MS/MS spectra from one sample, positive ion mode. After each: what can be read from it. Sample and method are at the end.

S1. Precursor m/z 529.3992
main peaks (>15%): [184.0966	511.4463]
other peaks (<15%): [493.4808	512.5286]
Tentative composition C32H53N2O4+. Much of the strong signal is not assigned to this ion. Eluted at 8.1 min.

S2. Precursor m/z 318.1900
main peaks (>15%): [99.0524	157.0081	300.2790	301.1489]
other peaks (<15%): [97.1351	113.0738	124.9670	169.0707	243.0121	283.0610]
The ion is C15H28NO6+. A better scan would help confirm this. Much of the strong signal is not assigned to this ion. Eluted at 8.2 min.

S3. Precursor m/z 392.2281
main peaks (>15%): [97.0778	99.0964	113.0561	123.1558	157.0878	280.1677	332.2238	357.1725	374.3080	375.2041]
Tentative composition C18H34NO8+. A better scan would help confirm this. Eluted at 8.2 min.

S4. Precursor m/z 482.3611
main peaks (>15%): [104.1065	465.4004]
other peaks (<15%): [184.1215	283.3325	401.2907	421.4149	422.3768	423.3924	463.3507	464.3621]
Tentatively the lipid LPC O-16:0 (C24H52NO6P, [M+H]+). Confidence 0.65. Eluted at 8.3 min.
Assigned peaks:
104.1065 C5H14NO+

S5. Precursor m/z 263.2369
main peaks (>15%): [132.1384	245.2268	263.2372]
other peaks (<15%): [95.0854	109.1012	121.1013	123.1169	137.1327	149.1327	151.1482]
The ion is C18H31O+. Confidence 1.00. Eluted at 8.4 min.
Assigned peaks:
263.2372 C18H31O+ precursor
245.2268 C18H29+ loss of H2O
151.1482 C11H19+ loss of C7H12O
149.1327 C11H17+ loss of C7H14O
137.1327 C10H17+ loss of C8H14O
123.1169 C9H15+ loss of C9H16O
121.1013 C9H13+ loss of C9H18O
109.1012 C8H13+ loss of C10H18O
95.0854 C7H11+ loss of C11H20O

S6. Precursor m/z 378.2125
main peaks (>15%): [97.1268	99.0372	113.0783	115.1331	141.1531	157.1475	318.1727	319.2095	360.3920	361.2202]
Tentative composition C17H32NO8+. A better scan would help confirm this. Eluted at 8.6 min.

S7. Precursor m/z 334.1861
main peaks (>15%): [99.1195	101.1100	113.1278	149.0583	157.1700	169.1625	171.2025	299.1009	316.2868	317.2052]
Low-mass fragments fit 157.1700 C9H21N2+. Eluted at 8.7 min.

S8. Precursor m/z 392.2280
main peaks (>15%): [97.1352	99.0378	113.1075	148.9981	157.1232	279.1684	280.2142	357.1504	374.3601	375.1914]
Tentative composition C18H34NO8+. A better scan would help confirm this. Eluted at 8.7 min.

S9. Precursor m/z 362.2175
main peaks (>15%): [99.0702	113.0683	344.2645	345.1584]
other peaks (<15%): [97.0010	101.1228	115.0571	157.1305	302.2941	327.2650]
The ion is C17H32NO7+. A better scan would help confirm this. Eluted at 8.7 min.

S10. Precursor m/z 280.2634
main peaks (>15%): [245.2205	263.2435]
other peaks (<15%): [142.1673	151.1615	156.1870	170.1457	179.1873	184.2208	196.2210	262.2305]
Tentative composition C18H34NO+. Much of the strong signal is not assigned to this ion. Eluted at 8.7 min.

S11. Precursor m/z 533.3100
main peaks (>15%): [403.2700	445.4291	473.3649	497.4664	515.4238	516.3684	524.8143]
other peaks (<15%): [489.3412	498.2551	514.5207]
Tentative composition C28H46NaO8+. A better scan would help confirm this. Eluted at 8.8 min.

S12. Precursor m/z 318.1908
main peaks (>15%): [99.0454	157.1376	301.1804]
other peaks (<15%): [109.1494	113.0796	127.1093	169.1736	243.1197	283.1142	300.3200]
The ion is C15H28NO6+. A better scan would help confirm this. Much of the strong signal is not assigned to this ion. Eluted at 8.8 min.

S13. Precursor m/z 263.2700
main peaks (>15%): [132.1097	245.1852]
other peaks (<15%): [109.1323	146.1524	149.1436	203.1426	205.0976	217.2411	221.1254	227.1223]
Tentative composition C14H35N2O2+. A better scan would help confirm this. Much of the strong signal is not assigned to this ion. Eluted at 8.9 min.

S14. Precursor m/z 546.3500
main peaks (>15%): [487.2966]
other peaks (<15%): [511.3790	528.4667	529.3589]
The ion is C26H54NNaO7P+. A better scan would help confirm this. Much of the strong signal is not assigned to this ion. Eluted at 8.9 min.

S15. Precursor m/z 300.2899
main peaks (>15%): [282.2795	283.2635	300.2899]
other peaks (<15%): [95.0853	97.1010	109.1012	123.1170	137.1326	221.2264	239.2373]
Likely Palmitoylethanolamide, CCCCCCCCCCCCCCCC(=O)NCCO or a close isomer (C18H37NO2, [M+H]+). Likely class: Organonitrogen compounds. Confidence 0.75. Eluted at 8.9 min.
Assigned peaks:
300.2899 C18H38NO2+ precursor
283.2635 C18H35O2+ loss of NH3
282.2795 C18H36NO+ loss of H2O
239.2373 C16H31O+ loss of C2H7NO
123.1170 C9H15+ loss of C9H23NO2
109.1012 C8H13+ loss of C10H25NO2
95.0853 C7H11+
Chance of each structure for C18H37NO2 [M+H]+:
Palmitoylethanolamide, CCCCCCCCCCCCCCCC(=O)NCCO: 75%
2-aminoethyl hexadecanoate, CCCCCCCCCCCCCCCC(=O)OCCN: 4%
not listed: 21%

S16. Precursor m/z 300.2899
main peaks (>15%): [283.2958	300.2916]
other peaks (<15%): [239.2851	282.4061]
The ion is C18H38NO2+. A better scan would help confirm this. Much of the strong signal is not assigned to this ion. Eluted at 8.9 min.

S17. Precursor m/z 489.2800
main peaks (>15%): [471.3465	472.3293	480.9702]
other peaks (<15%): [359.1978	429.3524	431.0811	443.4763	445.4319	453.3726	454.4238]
Tentative composition C26H42NaO7+. A better scan would help confirm this. Eluted at 8.9 min.

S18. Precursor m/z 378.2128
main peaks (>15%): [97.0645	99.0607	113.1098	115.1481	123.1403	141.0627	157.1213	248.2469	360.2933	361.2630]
Low-mass fragments fit 115.1481 C8H19+. Eluted at 9.0 min.

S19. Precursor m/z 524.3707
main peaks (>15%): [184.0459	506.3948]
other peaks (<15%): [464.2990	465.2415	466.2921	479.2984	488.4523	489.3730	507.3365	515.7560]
The ion is C26H55NO7P+. A better scan would help confirm this. Much of the strong signal is not assigned to this ion. Eluted at 9.0 min.

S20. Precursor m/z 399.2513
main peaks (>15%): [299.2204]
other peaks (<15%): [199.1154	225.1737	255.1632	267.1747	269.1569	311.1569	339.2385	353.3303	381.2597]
The ion is C18H40O7P+. A better scan would help confirm this. Eluted at 9.1 min.

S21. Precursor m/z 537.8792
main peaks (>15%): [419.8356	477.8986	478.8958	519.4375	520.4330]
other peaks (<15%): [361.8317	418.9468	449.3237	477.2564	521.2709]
Likely inorganic or metal-containing ion. Confidence 0.80. Eluted at 9.2 min.

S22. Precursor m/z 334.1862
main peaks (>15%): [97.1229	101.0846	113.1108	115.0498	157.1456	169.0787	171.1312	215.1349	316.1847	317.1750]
Low-mass fragments fit 115.0498 C4H7N2O2+. Eluted at 9.3 min.

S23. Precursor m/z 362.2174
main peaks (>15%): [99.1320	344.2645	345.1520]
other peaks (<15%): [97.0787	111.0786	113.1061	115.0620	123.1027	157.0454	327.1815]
The ion is C17H32NO7+. A better scan would help confirm this. Eluted at 9.3 min.

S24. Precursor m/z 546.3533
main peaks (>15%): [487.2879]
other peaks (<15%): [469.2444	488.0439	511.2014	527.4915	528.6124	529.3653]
Tentative composition C26H54NNaO7P+. Much of the strong signal is not assigned to this ion. Eluted at 9.3 min.

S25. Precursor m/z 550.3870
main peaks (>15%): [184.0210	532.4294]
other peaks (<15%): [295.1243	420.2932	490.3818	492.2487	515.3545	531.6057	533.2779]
The ion is C28H57NO7P+. A better scan would help confirm this. Much of the strong signal is not assigned to this ion. Eluted at 9.4 min.

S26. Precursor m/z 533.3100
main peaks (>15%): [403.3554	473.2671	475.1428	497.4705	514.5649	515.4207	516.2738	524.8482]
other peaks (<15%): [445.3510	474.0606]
Tentative composition C28H46NaO8+. A better scan would help confirm this. Eluted at 9.4 min.

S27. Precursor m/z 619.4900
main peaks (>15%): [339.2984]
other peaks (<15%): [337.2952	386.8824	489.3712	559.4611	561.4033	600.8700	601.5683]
Tentative composition C36H68NaO6+. A better scan would help confirm this. Eluted at 9.5 min.

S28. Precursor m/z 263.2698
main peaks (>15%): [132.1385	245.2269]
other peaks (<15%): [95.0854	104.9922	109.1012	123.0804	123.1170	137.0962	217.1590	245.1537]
Tentative composition C14H35N2O2+. A better scan would help confirm this. Confidence 0.69. Eluted at 9.6 min.
Assigned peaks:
132.1385 C7H18NO+ loss of C7H17NO
123.1170 C9H15+ loss of C5H20N2O2
109.1012 C8H13+ loss of C6H22N2O2
95.0854 C7H11+ loss of C7H24N2O2

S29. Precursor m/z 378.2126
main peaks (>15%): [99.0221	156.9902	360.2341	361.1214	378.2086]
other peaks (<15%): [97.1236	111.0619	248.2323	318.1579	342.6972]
Unassigned. Eluted at 9.6 min.

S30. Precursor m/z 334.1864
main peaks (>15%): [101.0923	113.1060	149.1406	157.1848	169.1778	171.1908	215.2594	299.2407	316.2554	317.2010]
Tentative composition C15H28NO7+. A better scan would help confirm this. Eluted at 9.7 min.

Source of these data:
Organism or sample type: Homo sapiens
Acquired on: LTQ Velos ETD
Material: blood plasma
Method: LC-MS/MS lipidomics positive mode
Clinical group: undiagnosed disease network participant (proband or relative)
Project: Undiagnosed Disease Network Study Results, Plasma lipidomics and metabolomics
